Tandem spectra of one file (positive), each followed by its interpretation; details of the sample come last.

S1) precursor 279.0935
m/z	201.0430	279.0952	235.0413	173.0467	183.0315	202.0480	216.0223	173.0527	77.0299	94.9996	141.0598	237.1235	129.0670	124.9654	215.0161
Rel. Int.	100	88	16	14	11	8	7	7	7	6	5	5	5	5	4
The ion is C18H16OP+. A better scan would help confirm this. Much of the strong signal is not assigned to this ion. Eluted at 8.8 min. Energy setting: 15.

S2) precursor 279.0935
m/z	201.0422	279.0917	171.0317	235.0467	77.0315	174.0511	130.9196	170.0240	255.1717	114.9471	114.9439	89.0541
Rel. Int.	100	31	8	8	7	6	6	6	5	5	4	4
The ion is C18H16OP+. Much of the strong signal is not assigned to this ion. Eluted at 8.8 min. Energy setting: 15.

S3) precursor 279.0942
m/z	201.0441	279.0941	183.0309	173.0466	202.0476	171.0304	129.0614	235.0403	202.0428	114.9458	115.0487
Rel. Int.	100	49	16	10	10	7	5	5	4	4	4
[M+H]+ of C18H15OP; best candidate, uncertain: Triphenylphosphine oxide, O=P(c1ccccc1)(c1ccccc1)c1ccccc1. A better scan would help confirm this. Eluted at 8.9 min. Energy setting: 15.
Peak assignments: 279.0941: precursor; 201.0441: C12H10OP+
Structure candidates for C18H15OP [M+H]+, most likely first: Triphenylphosphine oxide, O=P(c1ccccc1)(c1ccccc1)c1ccccc1 0.58; something else 0.42

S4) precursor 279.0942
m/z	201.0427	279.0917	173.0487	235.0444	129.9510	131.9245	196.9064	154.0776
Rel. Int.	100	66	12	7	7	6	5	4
Best structure, with high confidence: Triphenylphosphine oxide, O=P(c1ccccc1)(c1ccccc1)c1ccccc1 (C18H15OP, [M+H]+). Eluted at 8.9 min. Energy setting: 15.

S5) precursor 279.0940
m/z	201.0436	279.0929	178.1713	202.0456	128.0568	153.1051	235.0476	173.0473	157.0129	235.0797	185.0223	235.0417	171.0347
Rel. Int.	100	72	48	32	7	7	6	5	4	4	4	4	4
[M+H]+ of C18H15OP; best candidate, uncertain: Triphenylphosphine oxide, O=P(c1ccccc1)(c1ccccc1)c1ccccc1. Eluted at 8.9 min. Energy setting: 15.
Peak assignments: 279.0929: precursor; 201.0436: C12H10OP+
Structure candidates for C18H15OP [M+H]+, most likely first: Triphenylphosphine oxide, O=P(c1ccccc1)(c1ccccc1)c1ccccc1 0.62; something else 0.38

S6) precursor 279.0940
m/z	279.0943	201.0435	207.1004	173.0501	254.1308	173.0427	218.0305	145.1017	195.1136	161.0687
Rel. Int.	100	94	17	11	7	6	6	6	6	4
[M+H]+ of C18H15OP; best candidate, uncertain: Triphenylphosphine oxide, O=P(c1ccccc1)(c1ccccc1)c1ccccc1. Class: Benzene and substituted derivatives. Eluted at 8.9 min. Energy setting: 15.
Peak assignments: 279.0943: precursor; 201.0435: C12H10OP+
Structure candidates for C18H15OP [M+H]+, most likely first: Triphenylphosphine oxide, O=P(c1ccccc1)(c1ccccc1)c1ccccc1 0.62; something else 0.38

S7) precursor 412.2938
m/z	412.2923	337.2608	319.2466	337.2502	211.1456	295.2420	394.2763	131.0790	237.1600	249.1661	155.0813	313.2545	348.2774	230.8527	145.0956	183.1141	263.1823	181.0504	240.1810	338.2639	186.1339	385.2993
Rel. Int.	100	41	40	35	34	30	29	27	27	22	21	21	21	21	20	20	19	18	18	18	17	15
Neutral losses: CH2O2 + H2O to 348.2774, C2H5NO2 to 337.2608. Eluted at 8.9 min. Energy setting: 15.

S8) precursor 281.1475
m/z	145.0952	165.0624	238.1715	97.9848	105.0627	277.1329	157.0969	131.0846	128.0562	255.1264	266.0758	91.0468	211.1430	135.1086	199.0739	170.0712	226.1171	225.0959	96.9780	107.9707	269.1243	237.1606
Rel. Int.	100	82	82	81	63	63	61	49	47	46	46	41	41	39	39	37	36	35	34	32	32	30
No annotation. Eluted at 8.9 min. Energy setting: 15.

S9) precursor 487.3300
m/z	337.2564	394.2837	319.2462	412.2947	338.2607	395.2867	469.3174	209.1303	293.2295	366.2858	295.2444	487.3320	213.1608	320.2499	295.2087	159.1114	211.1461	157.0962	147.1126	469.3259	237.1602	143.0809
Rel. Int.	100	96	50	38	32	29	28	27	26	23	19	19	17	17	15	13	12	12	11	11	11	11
Neutral losses: H2O to 469.3174, C2H5NO2 to 412.2947. Eluted at 8.9 min. Energy setting: 15.

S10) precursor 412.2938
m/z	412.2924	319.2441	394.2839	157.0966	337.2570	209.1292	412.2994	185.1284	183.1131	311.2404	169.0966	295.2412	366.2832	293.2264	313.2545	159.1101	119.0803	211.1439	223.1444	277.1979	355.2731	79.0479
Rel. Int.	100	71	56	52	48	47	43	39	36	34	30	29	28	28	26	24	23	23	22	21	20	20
Candidate ion formulas, none certain: C22H42N3O2S+ 0.15. Neutral losses: H2O to 394.2839. Eluted at 8.9 min. Energy setting: 15.

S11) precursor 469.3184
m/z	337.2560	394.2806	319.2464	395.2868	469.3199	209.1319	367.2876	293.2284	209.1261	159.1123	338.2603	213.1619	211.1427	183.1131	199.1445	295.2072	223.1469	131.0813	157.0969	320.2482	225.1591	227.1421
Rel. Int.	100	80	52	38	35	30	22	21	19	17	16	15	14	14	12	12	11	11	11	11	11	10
Unassigned. Eluted at 9.0 min. Energy setting: 15.

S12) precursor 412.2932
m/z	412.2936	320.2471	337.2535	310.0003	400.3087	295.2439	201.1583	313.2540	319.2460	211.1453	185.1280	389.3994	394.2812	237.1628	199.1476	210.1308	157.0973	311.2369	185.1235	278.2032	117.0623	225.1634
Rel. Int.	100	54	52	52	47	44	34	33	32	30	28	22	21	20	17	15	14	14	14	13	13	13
Neutral losses: H2O to 394.2812. Eluted at 9.0 min. Energy setting: 15.

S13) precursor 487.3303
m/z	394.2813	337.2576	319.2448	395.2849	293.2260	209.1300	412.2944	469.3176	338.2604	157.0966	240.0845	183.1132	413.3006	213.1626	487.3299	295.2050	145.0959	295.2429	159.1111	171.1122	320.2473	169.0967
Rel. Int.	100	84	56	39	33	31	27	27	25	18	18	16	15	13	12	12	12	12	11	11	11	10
Neutral losses: H2O to 469.3176, C2H5NO2 to 412.2944. Eluted at 9.0 min. Energy setting: 15.

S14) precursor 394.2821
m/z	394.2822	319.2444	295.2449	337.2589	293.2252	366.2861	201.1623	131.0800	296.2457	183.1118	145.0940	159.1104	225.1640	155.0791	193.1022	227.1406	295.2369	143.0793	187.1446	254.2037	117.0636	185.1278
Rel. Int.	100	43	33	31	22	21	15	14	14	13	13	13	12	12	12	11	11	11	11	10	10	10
Neutral losses: CO to 366.2861. Eluted at 9.0 min. Energy setting: 15.

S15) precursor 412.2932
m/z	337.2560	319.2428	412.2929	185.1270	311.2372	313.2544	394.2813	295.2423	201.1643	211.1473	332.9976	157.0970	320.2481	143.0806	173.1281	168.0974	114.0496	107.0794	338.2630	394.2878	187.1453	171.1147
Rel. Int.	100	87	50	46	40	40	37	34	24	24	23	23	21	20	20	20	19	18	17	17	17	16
Neutral losses: H2O to 394.2813. Eluted at 9.0 min. Energy setting: 15.

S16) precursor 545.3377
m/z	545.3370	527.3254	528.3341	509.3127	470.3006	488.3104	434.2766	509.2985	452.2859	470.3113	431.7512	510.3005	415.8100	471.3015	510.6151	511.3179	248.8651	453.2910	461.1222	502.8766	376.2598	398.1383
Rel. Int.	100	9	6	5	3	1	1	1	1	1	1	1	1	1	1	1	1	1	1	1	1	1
Candidate ion formulas, none certain: C34H45N2O4+ 0.51. The first would be C34H44N2O4 as [M+H]+. Under C34H45N2O4+: peaks explained: 527.3254 C34H43N2O3+, 510.3005 C34H40NO3+, 509.3127 C34H41N2O2+, 488.3104 C32H42NO3+, 470.3006 C32H40NO2+, 453.2910 C31H37N2O+, 376.2598 C26H34NO+. Neutral losses: H2O to 527.3254, 2 H2O to 509.3127, C2H5NO2 to 470.3006. Eluted at 9.0 min. Energy setting: 15.

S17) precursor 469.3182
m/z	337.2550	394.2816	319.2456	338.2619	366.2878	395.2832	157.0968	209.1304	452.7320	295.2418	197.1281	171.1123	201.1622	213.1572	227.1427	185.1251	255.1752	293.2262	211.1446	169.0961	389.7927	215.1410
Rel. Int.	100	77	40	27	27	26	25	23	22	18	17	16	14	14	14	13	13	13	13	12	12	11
Neutral losses: C2H5NO2 to 394.2816. Eluted at 9.0 min. Energy setting: 15.

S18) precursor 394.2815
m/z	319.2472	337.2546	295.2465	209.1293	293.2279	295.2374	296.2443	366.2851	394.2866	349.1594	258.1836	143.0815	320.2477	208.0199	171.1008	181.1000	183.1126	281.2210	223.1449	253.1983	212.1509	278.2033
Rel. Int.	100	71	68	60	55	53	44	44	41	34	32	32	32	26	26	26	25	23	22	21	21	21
Neutral losses: CO to 366.2851, C2H5NO2 to 319.2472. Eluted at 9.0 min. Energy setting: 15.

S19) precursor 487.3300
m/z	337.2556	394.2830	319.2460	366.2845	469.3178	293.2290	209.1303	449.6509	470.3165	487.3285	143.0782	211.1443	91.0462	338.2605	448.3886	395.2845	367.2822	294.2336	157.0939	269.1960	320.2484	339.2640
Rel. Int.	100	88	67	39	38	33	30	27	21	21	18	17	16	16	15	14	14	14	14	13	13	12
Neutral losses: H2O to 469.3178. Eluted at 9.0 min. Energy setting: 15.

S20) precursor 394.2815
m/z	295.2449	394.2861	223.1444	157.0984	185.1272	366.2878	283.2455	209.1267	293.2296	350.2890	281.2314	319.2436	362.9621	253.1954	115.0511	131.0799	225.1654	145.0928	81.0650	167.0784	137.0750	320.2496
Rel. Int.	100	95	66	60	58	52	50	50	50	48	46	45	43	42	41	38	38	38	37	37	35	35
Neutral losses: CO to 366.2878, CO2 to 350.2890. Eluted at 9.0 min. Energy setting: 15.

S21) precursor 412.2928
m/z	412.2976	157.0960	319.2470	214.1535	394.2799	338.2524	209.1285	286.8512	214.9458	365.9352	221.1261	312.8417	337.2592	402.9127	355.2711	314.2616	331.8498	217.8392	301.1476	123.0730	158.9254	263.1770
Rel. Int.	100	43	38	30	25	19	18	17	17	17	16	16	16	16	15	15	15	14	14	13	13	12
Candidate ion formulas, none certain: C25H38N3O2+ 0.19. Neutral losses: H2O to 394.2799, C2H5NO2 to 337.2592. Eluted at 9.0 min. Energy setting: 15.

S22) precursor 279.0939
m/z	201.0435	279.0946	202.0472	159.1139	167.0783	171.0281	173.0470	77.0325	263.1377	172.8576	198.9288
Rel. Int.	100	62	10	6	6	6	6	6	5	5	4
[M+H]+ of C18H15OP; best candidate, uncertain: Triphenylphosphine oxide, O=P(c1ccccc1)(c1ccccc1)c1ccccc1. A better scan would help confirm this. Eluted at 9.0 min. Energy setting: 15.
Peak assignments: 279.0946: precursor; 201.0435: C12H10OP+
Structure candidates for C18H15OP [M+H]+, most likely first: Triphenylphosphine oxide, O=P(c1ccccc1)(c1ccccc1)c1ccccc1 0.58; something else 0.42

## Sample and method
Acquired on: Waters SYNAPT G2-S
